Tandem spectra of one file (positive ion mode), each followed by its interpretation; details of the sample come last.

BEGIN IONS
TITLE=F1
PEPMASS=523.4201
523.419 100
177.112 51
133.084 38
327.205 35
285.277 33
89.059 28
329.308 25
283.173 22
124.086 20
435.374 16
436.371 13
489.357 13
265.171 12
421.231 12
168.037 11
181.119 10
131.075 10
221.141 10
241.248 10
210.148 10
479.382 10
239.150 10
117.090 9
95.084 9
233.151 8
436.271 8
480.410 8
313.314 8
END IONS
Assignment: Best ion formula, uncertain: C28H59O8+. A better scan would help confirm this. Retention time: 7.2 min.

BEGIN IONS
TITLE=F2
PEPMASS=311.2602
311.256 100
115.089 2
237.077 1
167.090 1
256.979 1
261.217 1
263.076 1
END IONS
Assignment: Best ion formula, uncertain: C19H35O3+. A better scan would help confirm this. Retention time: 7.0 min.

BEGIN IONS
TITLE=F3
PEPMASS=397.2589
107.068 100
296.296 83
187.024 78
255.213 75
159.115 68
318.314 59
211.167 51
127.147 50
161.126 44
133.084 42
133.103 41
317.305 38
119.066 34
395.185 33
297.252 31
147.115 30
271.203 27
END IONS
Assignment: Best ion formula, uncertain: C19H41O6S+. A better scan would help confirm this. Retention time: 7.0 min.

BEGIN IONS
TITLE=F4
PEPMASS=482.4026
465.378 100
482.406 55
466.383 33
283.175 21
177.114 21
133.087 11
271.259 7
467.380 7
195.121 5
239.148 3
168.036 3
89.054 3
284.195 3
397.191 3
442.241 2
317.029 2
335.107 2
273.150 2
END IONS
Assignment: Best ion formula, uncertain: C25H56NO7+. This ion alone may not settle the call. Retention time: 6.9 min.
Peak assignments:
482.406 precursor
465.378 C25H53O7+
283.175 C12H27O7+

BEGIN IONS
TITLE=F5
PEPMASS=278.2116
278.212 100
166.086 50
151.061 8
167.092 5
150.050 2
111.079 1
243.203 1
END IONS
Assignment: [M+H]+ of C17H27NO2; probably 2-Ethylhexyl 4-(dimethylamino)benzoate, CCCCC(CC)COC(=O)c1ccc(N(C)C)cc1 or a near isomer. Likely class: Benzene and substituted derivatives. A better scan would help confirm this. Retention time: 7.1 min.
Structure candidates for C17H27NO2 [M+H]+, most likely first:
2-Ethylhexyl 4-(dimethylamino)benzoate, CCCCC(CC)COC(=O)c1ccc(N(C)C)cc1 0.43
Terbucarb, CNC(=O)Oc1c(C(C)(C)C)cc(C)cc1C(C)(C)C 0.25
octyl 4-(dimethylamino)benzoate, CCCCCCCCOC(=O)c1ccc(N(C)C)cc1 0.03
something else 0.29
Peak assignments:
278.212 precursor
166.086 C9H12NO2+
151.061 C8H9NO2+•

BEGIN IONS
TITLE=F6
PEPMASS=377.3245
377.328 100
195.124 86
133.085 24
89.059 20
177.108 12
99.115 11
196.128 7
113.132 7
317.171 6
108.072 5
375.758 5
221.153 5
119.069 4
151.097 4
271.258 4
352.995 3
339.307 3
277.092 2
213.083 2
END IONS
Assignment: C21H45O5+; most likely C21H44O5 as [M+H]+. No structure assigned. A better scan would help confirm this. Retention time: 7.0 min.
Structure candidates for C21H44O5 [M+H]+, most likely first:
2-[2-[2-(2-tridecoxyethoxy)ethoxy]ethoxy]ethanol, CCCCCCCCCCCCCOCCOCCOCCOCCO 0.29
something else 0.71
Peak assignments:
377.328 precursor
195.124 C8H19O5+
151.097 C6H15O4+
119.069 C5H11O3+
113.132 C8H17+

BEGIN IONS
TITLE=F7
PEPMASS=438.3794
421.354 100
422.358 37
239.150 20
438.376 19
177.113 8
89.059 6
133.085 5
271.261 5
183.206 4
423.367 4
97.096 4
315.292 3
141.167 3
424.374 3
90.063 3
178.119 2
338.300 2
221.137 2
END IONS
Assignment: C23H52NO6+; most likely C23H48O6 as [M+NH4]+. No structure assigned. A better scan would help confirm this. Retention time: 6.9 min.
Structure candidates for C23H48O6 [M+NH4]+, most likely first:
2-[2-[2-[2-(2-tridecoxyethoxy)ethoxy]ethoxy]ethoxy]ethanol, CCCCCCCCCCCCCOCCOCCOCCOCCOCCO 0.10
CC(C)CCCCCCCCCCOCCOCCOCCOCCOCCO 0.03
something else 0.87
Peak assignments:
438.376 precursor
421.354 C23H49O6+
239.150 C10H23O6+

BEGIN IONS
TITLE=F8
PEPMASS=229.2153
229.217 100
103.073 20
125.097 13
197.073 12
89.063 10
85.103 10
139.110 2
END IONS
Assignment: C14H29O2+; most likely C14H28O2 as [M+H]+. No structure assigned. Retention time: 6.9 min.

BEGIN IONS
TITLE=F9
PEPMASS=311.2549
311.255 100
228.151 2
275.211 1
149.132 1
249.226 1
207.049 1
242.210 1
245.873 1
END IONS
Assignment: Ion formula C17H36NaO3+; adduct and structure open. This ion alone may not settle the call. Retention time: 7.0 min.

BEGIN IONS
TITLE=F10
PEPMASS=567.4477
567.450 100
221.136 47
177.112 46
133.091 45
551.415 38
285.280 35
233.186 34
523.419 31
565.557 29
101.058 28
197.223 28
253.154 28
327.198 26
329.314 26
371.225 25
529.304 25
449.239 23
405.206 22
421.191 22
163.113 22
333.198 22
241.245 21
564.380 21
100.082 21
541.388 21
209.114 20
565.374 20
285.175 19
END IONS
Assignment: Best ion formula, uncertain: C30H63O9+. Much of the strong signal is not assigned to this ion. Retention time: 7.2 min.

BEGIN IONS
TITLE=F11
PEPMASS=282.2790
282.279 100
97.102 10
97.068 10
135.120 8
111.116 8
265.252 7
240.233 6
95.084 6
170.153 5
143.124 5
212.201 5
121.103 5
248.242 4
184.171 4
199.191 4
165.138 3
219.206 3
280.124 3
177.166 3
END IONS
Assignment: C18H36NO+; most likely C18H35NO as [M+H]+. No structure assigned. Retention time: 7.2 min.

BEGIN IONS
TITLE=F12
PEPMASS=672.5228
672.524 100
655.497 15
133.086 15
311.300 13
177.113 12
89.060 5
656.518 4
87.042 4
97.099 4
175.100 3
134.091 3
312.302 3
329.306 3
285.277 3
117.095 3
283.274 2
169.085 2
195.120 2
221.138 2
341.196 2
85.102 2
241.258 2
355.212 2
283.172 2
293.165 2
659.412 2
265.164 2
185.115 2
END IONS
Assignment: Best ion formula, uncertain: C34H74NO11+. Retention time: 7.2 min.
Peak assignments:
672.524 precursor
655.497 C34H71O11+
355.212 C19H31O6+
341.196 C18H29O6+
329.306 C20H41O3+
285.277 C18H37O2+
265.164 C12H25O6+
221.138 C10H21O5+
177.113 C8H17O4+
175.100 C11H13NO+•
169.085 C9H13O3+
133.086 C6H13O3+
89.060 C4H9O2+
85.102 C6H13+

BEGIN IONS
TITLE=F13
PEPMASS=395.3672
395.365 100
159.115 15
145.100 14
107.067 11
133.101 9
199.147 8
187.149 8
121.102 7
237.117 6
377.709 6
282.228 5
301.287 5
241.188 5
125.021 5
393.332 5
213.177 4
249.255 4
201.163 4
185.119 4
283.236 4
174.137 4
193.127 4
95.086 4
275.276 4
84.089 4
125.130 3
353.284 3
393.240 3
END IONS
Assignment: Best ion formula, uncertain: C29H47+. A better scan would help confirm this. Retention time: 7.1 min.

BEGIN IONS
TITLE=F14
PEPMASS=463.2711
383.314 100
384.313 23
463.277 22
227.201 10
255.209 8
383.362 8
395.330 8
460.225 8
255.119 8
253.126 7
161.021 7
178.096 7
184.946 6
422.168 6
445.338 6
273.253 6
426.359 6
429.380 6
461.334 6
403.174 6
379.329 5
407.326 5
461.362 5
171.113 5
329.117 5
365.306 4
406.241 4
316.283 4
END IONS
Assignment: C21H44NaO7S+; most likely C21H44O7S as [M+Na]+. No structure assigned. A better scan would help confirm this. Retention time: 7.1 min.
Structure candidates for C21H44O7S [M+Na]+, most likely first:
2-[2-(2-pentadecoxyethoxy)ethoxy]ethyl hydrogen sulfate, CCCCCCCCCCCCCCCOCCOCCOCCOS(=O)(=O)O 0.33
something else 0.67
Peak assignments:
383.314 C21H44NaO4+
227.201 C14H27O2+

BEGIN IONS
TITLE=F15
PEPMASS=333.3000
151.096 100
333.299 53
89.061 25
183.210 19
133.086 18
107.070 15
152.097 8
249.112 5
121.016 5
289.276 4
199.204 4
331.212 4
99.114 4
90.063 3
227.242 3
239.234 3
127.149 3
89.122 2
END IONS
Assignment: Tentatively 2-[2-(2-tridecoxyethoxy)ethoxy]ethanol, CCCCCCCCCCCCCOCCOCCOCCO or a related isomer (C19H40O4, [M+H]+). Likely class: Organooxygen compounds. Retention time: 7.0 min.
Structure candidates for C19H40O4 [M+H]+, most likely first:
2-[2-(2-tridecoxyethoxy)ethoxy]ethanol, CCCCCCCCCCCCCOCCOCCOCCO 0.41
something else 0.59
Peak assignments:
333.299 precursor
199.204 C13H27O+
183.210 C13H27+
151.096 C6H15O4+
107.070 C4H11O3+

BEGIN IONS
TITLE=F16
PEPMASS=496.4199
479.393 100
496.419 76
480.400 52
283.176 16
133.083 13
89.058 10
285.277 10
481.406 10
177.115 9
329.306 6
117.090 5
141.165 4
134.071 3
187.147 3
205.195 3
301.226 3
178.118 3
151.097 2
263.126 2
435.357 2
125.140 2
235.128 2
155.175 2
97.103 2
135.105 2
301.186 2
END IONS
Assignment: Tentatively 3,6,9,12,15,18-Hexaoxadotriacontan-1-ol, CCCCCCCCCCCCCCOCCOCCOCCOCCOCCOCCO or a related isomer (C26H54O7, [M+NH4]+). Likely class: Organooxygen compounds. Retention time: 7.2 min.
Structure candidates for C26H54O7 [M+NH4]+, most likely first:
3,6,9,12,15,18-Hexaoxadotriacontan-1-ol, CCCCCCCCCCCCCCOCCOCCOCCOCCOCCOCCO 0.64
something else 0.36
Peak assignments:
496.419 precursor
479.393 C26H55O7+
283.176 C12H27O7+
117.090 C6H13O2+

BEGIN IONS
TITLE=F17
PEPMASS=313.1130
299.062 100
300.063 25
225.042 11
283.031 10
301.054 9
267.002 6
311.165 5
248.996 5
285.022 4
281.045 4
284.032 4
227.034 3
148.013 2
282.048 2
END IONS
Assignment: Likely siloxane background ion. Retention time: 7.1 min.

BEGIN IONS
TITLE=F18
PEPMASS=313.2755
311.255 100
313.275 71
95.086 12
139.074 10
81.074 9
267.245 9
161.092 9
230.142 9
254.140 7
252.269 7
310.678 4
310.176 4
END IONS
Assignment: Best ion formula, uncertain: C19H37O3+. A better scan would help confirm this. Retention time: 7.0 min.

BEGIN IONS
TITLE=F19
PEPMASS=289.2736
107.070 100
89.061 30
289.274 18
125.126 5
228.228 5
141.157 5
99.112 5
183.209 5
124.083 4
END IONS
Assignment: Ion formula C17H37O3+; adduct and structure open. A better scan would help confirm this. Retention time: 7.0 min.
Structure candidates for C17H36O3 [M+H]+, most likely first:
2-(2-tridecan-5-yloxyethoxy)ethanol, CCCCCCCCC(CCCC)OCCOCCO 0.08
2-(2-tridecan-3-yloxyethoxy)ethanol, CCCCCCCCCCC(CC)OCCOCCO 0.04
2-(2-tridecan-6-yloxyethoxy)ethanol, CCCCCCCC(CCCCC)OCCOCCO 0.04
2-(2-tridecoxyethoxy)ethanol, CCCCCCCCCCCCCOCCOCCO 0.04
something else 0.80
Peak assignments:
289.274 precursor
183.209 C13H27+
107.070 C4H11O3+

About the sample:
Sample origin: Homo sapiens
Instrument: maXis
Preparation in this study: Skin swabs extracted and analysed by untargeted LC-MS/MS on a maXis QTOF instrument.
Study design: Skin swabs from people with psoriasis and healthy volunteers were sampled at several body sites (leg, arm, back, hand) to map skin molecules. The design compares psoriasis with healthy skin and includes swab blanks, buffer blanks and QC mixes.
Sample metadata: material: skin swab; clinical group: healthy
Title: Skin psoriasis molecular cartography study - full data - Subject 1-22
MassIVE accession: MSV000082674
